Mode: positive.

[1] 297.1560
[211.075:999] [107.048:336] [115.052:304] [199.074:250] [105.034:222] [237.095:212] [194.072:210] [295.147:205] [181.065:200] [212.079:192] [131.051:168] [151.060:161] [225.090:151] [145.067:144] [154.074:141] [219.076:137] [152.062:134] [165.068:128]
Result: Ion formula probably C13H21N4O4+. The call may need more than this one scan. (p = 0.55). Elutes at 222 s.
Peaks:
105.034 C7H5O+
107.048 C7H7O+
154.074 C7H10N2O2+•
194.072 C12H8N3+
199.074 C11H9N3O+•
211.075 C12H9N3O+•
219.076 C11H11N2O3+ loss of C2H10N2O
225.090 C13H11N3O+•

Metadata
Source given for the study: LapTop
Mass spectrometer: maXis
Study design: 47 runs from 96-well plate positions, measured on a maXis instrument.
Study: LapTop v2
